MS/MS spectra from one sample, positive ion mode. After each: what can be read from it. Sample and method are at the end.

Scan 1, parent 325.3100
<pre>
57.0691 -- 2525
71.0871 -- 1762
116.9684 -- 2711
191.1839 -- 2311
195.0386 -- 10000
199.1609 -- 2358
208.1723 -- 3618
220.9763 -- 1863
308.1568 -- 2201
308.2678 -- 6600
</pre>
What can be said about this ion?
Tentative composition C21H41O2+. A better scan would help confirm this. Some main peaks are unassigned, so the spectrum may be mixed. It comes off at 4.1 min.

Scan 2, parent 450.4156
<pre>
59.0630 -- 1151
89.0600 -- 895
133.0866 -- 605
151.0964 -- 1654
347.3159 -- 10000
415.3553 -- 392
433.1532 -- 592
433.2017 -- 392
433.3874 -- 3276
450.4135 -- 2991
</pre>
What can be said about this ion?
Likely formula C25H52O5 ([M+NH4]+, ion C25H56NO5+). It comes off at 3.9 min.
Assigned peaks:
- 450.4135 = precursor
- 433.3874 = C25H53O5+ (NH3 lost)
- 347.3159 = C20H43O4+
- 151.0964 = C6H15O4+

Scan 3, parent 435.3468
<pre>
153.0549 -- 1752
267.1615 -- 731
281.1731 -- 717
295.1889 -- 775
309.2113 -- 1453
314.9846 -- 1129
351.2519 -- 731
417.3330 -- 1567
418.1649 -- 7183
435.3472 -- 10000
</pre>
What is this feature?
Tentative composition C27H47O4+. A better scan would help confirm this. It comes off at 4.6 min.

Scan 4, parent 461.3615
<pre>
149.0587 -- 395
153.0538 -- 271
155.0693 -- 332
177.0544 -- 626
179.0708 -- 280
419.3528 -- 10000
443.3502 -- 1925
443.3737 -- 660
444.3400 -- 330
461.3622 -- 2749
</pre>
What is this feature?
Ion formula C29H49O4+; adduct and structure open. A better scan would help confirm this. It comes off at 4.5 min.
Assigned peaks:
- 461.3622 = precursor
- 419.3528 = C27H47O3+ (C2H2O lost)
- 177.0544 = C10H9O3+

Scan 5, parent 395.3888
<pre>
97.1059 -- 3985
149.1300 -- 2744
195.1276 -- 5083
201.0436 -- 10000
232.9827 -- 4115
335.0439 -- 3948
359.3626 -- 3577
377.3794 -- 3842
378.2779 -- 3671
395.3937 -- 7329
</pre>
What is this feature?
Tentative composition C26H51O2+. A better scan would help confirm this. It comes off at 3.8 min.

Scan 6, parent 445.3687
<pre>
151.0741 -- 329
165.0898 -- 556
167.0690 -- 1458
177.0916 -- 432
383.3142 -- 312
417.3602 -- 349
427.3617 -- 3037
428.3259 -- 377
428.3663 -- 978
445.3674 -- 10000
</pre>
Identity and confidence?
Tentative composition C29H49O3+. A better scan would help confirm this. It comes off at 4.6 min.

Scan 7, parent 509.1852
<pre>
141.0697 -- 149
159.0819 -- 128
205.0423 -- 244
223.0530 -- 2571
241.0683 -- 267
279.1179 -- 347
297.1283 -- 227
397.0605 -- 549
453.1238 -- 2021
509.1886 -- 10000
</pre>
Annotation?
Likely metal adduct ion. It comes off at 4.8 min.

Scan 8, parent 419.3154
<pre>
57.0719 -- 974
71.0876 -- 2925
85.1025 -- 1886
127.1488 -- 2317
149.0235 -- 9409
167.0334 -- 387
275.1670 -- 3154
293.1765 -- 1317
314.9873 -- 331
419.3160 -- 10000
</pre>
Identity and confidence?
Likely Diisononyl phthalate, CC(C)CCCCCCOC(=O)c1ccccc1C(=O)OCCCCCCC(C)C or a close isomer (C26H42O4, [M+H]+). Class: Benzene and substituted derivatives. It comes off at 4.9 min.
Chance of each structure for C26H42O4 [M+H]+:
- Diisononyl phthalate, CC(C)CCCCCCOC(=O)c1ccccc1C(=O)OCCCCCCC(C)C 0.76
- Bis(3,5,5-trimethylhexyl) phthalate, CC(CCOC(=O)c1ccccc1C(=O)OCCC(C)CC(C)(C)C)CC(C)(C)C 0.08
- not listed 0.16
Assigned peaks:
- 419.3160 = precursor
- 293.1765 = C17H25O4+
- 275.1670 = C17H23O3+
- 167.0334 = C8H7O4+
- 149.0235 = C8H5O3+
- 127.1488 = C9H19+
- 85.1025 = C6H13+

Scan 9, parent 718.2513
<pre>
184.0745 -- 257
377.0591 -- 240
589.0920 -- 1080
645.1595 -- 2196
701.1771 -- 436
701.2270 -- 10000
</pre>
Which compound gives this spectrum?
Losses from the precursor: NH3 to 701.2270. Candidate ion formulas, none certain: C31H44NO18+ (score 0.33, explains 92%); C35H41FNO14+ (score 0.11, explains 92%). It comes off at 3.9 min.

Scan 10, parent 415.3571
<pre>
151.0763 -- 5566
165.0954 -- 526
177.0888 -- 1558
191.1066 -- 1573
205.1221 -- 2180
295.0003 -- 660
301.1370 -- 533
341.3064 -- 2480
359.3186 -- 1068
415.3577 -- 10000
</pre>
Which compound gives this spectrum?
Ion formula C28H47O2+; adduct and structure open. A better scan would help confirm this. It comes off at 5.2 min.
Chance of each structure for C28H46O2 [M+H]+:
- CC(C)=CCCC(C)CCCC(C)CCCC1(C)CCc2cc(O)c(C)c(C)c2O1 0.14
- CC(C)=CCCC(C)CCCC(C)CCCC1(C)CCc2c(C)c(O)cc(C)c2O1 0.06
- not listed 0.80
Assigned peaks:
- 415.3577 = precursor
- 205.1221 = C13H17O2+
- 191.1066 = C12H15O2+
- 151.0763 = C9H11O2+

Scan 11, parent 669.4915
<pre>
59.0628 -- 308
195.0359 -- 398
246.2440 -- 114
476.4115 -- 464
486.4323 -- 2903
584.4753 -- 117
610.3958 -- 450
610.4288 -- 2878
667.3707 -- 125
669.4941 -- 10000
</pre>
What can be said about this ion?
Likely formula C35H71N2O6P ([M+Na]+, ion C35H71N2NaO6P+). Class: Sphingolipids. A better scan would help confirm this. It comes off at 4.5 min.

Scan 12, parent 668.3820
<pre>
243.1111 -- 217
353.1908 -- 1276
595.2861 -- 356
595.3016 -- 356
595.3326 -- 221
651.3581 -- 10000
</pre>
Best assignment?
Losses from the precursor: NH3 to 651.3581. Candidate ion formulas, none certain: C31H58NO14+ (score 0.28, explains 86%). It comes off at 3.9 min.

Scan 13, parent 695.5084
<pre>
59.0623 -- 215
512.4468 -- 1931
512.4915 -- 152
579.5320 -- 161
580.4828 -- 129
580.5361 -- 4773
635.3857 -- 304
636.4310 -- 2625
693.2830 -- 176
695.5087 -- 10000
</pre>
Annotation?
Ion formula C37H73N2NaO6P+; adduct and structure open. It comes off at 4.6 min.

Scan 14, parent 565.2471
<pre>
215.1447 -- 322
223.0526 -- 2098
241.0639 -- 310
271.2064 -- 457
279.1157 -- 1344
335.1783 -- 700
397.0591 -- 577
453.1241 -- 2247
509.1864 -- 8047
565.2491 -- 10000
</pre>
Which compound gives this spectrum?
Tentative composition C29H43O7P2+. It comes off at 4.8 min.
Assigned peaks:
- 565.2491 = precursor
- 509.1864 = C25H35O7P2+ (C4H8 lost)
- 453.1241 = C21H27O7P2+
- 397.0591 = C17H19O7P2+
- 279.1157 = C15H20O3P+
- 271.2064 = C19H27O+
- 223.0526 = C11H12O3P+

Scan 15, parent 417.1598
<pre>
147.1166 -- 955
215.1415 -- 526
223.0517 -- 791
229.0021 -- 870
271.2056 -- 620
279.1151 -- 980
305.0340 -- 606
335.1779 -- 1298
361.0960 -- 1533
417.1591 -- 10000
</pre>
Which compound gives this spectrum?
Likely formula C19H30O6P2 ([M+H]+, ion C19H31O6P2+). It comes off at 4.7 min.
Chance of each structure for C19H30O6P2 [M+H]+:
- CC(C)(C)c1ccc(OP2OCC3(COP(O)OC3)CO2)c(C(C)(C)C)c1 0.49
- not listed 0.51
Assigned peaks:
- 417.1591 = precursor
- 361.0960 = C15H23O6P2+ (C4H8 lost)
- 335.1779 = C19H28O3P+ (H3O3P lost)
- 305.0340 = C11H15O6P2+
- 229.0021 = C5H11O6P2+
- 147.1166 = C11H15+

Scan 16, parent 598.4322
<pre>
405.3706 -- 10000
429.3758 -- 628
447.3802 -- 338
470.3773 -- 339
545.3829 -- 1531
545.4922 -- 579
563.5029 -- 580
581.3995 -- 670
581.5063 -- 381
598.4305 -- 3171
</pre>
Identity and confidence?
Ion formula C33H60NO8+; adduct and structure open. A better scan would help confirm this. It comes off at 3.9 min.

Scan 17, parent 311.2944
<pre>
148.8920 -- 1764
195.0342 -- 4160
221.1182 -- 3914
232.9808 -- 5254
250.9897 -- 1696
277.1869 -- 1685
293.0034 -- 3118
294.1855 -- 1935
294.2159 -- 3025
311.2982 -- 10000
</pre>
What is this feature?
Tentative composition C20H39O2+. Some main peaks are unassigned, so the spectrum may be mixed. It comes off at 4.0 min.

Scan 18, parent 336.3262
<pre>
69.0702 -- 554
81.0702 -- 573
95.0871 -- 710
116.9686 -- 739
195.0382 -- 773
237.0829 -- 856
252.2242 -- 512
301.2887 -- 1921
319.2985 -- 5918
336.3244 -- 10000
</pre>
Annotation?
Candidate ion formulas, none certain: C22H42NO+ (score 0.90, explains 48%). If right, neutral C22H41NO, [M+H]+. Assuming C22H42NO+: assigned ions: 319.2985 C22H39O+, 301.2887 C22H37+, 81.0702 C6H9+, 69.0702 C5H9+. It comes off at 3.9 min.

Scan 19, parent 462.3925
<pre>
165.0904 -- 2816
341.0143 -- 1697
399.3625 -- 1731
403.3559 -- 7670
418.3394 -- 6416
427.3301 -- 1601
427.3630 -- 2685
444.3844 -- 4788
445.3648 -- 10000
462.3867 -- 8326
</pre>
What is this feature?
Ion formula C29H52NO3+; adduct and structure open. A better scan would help confirm this. It comes off at 4.1 min.

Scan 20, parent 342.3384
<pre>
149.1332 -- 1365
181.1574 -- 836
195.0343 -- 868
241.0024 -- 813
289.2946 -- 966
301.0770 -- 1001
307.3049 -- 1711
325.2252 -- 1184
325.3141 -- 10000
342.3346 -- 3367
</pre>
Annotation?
Ion formula C21H44NO2+; adduct and structure open. A better scan would help confirm this. It comes off at 4.2 min.

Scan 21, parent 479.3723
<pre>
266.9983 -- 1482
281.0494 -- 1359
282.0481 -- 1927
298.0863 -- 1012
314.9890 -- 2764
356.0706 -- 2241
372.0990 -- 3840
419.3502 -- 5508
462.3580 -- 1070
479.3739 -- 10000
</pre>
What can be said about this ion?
Not annotated. It comes off at 4.5 min.

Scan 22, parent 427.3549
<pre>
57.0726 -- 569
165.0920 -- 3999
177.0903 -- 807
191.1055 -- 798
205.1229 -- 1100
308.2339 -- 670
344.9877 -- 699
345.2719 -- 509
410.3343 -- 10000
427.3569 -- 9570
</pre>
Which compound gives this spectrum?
Tentative composition C29H47O2+. A better scan would help confirm this. It comes off at 5.0 min.

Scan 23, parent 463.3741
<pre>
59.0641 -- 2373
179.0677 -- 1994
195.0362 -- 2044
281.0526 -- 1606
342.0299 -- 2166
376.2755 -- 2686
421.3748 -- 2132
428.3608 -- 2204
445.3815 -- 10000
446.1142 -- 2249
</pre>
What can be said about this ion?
Tentative composition C29H51O4+. A better scan would help confirm this. It comes off at 4.5 min.

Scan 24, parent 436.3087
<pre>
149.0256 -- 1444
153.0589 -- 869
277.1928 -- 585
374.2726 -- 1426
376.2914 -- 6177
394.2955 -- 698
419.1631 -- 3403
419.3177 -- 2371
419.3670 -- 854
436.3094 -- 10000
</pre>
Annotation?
Losses from the precursor: C2H4O2 to 376.2914. It comes off at 4.6 min.

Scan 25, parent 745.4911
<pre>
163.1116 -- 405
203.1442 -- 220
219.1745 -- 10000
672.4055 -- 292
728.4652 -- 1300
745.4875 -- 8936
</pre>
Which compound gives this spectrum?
[M+NH4]+ of C44H61N3O6; best candidate, uncertain: CC(C)(C)c1cc(Cn2c(=O)n(Cc3cc(C(C)(C)C)c(O)c(C(C)(C)C)c3)c(=O)n(Cc3cc(C(C)(C)C)c(O)c(C(C)(C)C)c3)c2=O)ccc1O. Class: Benzene and substituted derivatives. It comes off at 4.3 min.
Chance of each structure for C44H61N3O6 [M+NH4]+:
- CC(C)(C)c1cc(Cn2c(=O)n(Cc3cc(C(C)(C)C)c(O)c(C(C)(C)C)c3)c(=O)n(Cc3cc(C(C)(C)C)c(O)c(C(C)(C)C)c3)c2=O)ccc1O 0.67
- not listed 0.33
Assigned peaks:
- 745.4875 = precursor
- 728.4652 = C44H62N3O6+ (NH3 lost)
- 219.1745 = C15H23O+
- 163.1116 = C11H15O+

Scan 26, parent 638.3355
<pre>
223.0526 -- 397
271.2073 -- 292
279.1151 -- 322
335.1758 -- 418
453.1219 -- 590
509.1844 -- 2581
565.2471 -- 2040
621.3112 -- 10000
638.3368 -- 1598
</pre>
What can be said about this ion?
Tentative composition C33H54NO7P2+. It comes off at 5.2 min.
Chance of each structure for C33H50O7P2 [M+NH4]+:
- CC(C)(C)c1ccc(OP2OCC3(CO2)COP(=O)(Oc2ccc(C(C)(C)C)cc2C(C)(C)C)OC3)c(C(C)(C)C)c1 0.39
- not listed 0.61
Assigned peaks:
- 638.3368 = precursor
- 621.3112 = C33H51O7P2+ (NH3 lost)
- 565.2471 = C29H43O7P2+ (C4H11N lost)
- 509.1844 = C25H35O7P2+
- 453.1219 = C21H27O7P2+

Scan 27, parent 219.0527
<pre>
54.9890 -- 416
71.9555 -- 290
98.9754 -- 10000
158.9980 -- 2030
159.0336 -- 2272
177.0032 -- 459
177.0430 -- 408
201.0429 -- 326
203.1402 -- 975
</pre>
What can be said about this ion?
Likely metal adduct ion. It comes off at 5.2 min.

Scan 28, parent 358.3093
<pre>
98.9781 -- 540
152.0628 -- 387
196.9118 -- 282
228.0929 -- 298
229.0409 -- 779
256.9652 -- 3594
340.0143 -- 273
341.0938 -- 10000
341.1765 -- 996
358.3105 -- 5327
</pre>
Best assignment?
Tentative composition C22H41NNaO+. Another ion of the same compound would help confirm this. Some main peaks are unassigned, so the spectrum may be mixed. It comes off at 4.0 min.

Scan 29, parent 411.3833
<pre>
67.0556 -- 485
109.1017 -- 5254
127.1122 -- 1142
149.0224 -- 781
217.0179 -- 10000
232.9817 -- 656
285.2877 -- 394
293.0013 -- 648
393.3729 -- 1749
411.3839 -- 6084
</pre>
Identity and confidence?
Tentative composition C26H51O3+. It comes off at 4.7 min.

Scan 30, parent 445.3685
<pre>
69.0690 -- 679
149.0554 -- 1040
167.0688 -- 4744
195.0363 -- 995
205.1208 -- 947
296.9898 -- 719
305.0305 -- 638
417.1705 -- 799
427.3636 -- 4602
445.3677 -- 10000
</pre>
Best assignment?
Tentative composition C29H49O3+. A better scan would help confirm this. It comes off at 3.8 min.

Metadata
Organism: Homo sapiens
Study design: Plasma from patients with treatment-resistant depression undergoing electroconvulsive therapy was profiled by untargeted LC-MS. Samples were taken before the first ECT treatment and about 3 weeks later, before the tenth treatment, to look for biomarkers of treatment response.
Treatment: electroconvulsive therapy
Clinical group: treatment-resistant depression
Time: about 3 weeks, before tenth ECT
Material: blood plasma
Method: QTOF positive mode
Project: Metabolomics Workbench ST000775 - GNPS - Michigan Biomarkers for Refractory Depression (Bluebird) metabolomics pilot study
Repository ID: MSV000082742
